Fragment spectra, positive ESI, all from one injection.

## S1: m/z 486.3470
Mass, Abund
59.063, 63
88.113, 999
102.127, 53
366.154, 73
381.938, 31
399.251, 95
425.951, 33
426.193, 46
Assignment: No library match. No formula scored well. Low-mass fragments fit 102.127 C6H16N+, 88.113 C5H14N+. Observed at 1057 s.

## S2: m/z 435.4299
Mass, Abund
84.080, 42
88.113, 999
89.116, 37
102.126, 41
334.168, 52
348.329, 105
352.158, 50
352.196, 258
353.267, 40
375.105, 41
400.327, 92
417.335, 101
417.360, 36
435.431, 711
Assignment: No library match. Ranked ion formulas (unconfirmed): C28H55N2O+ (score 0.09, explains 26%). Low-mass fragments fit 88.113 C5H14N+. Observed at 927 s.

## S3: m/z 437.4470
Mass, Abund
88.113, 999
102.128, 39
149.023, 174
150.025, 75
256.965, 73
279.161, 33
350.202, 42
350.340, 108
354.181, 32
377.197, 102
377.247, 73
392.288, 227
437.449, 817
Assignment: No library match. Ranked ion formulas (unconfirmed): C28H57N2O+ (score 0.20, explains 29%). Low-mass fragments fit 88.113 C5H14N+. Observed at 902 s.

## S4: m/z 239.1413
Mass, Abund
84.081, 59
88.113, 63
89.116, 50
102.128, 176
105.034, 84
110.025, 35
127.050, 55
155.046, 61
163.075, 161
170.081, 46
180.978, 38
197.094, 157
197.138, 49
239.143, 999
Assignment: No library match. Ranked ion formulas (unconfirmed): C12H19N2O3+ (score 0.09, explains 76%). Losses from the precursor: C3H6 to 197.094. Low-mass fragments fit 110.025 C5H4NO2+, 102.128 C6H16N+, 88.113 C5H14N+, 84.081 C5H10N+. Commonly read as 84.081 (lysine or pipecolate immonium), though other structures fit. Observed at 924 s.

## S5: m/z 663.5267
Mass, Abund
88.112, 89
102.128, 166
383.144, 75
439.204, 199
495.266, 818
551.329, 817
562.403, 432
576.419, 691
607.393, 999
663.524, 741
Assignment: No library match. No formula scored well. Low-mass fragments fit 102.128 C6H16N+, 88.112 C5H14N+. Observed at 1039 s.

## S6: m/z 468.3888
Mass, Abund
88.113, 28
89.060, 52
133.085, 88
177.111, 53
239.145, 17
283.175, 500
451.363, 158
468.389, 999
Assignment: Tentatively Hexaethylene glycol monododecyl ether, CCCCCCCCCCCCOCCOCCOCCOCCOCCOCCO or a related isomer (C24H50O7, [M+NH4]+). Observed at 981 s.
Annotated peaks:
468.389 C24H54NO7+ (precursor)
451.363 C24H51O7+ (NH3 lost)
283.175 C12H27O7+
Candidates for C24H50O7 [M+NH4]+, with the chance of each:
Hexaethylene glycol monododecyl ether, CCCCCCCCCCCCOCCOCCOCCOCCOCCOCCO: 0.27
CCCCCCCCCCC(C)OCCOCCOCCOCCOCCOCCO (in silico): 0.04
CCCCCCCC(CCCC)OCCOCCOCCOCCOCCOCCO: 0.03
none of these: 0.66

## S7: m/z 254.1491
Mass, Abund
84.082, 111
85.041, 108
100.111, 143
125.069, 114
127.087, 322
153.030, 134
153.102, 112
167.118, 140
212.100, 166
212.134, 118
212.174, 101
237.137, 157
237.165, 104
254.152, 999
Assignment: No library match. No formula scored well. Low-mass fragments fit 127.087 C6H11N2O+, 100.111 C6H14N+, 85.041 C3H5N2O+. Observed at 1072 s.

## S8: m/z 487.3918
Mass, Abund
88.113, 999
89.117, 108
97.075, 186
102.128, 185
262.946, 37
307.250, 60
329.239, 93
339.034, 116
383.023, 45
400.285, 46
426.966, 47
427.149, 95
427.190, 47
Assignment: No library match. Ranked ion formulas (unconfirmed): C30H51N2O3+ (score 0.11, explains 49%). Low-mass fragments fit 102.128 C6H16N+, 88.113 C5H14N+. Observed at 1020 s.

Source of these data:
Sample origin: Rattus norvegicus
Method: RP LC-QTOF
Material: plasma
Project: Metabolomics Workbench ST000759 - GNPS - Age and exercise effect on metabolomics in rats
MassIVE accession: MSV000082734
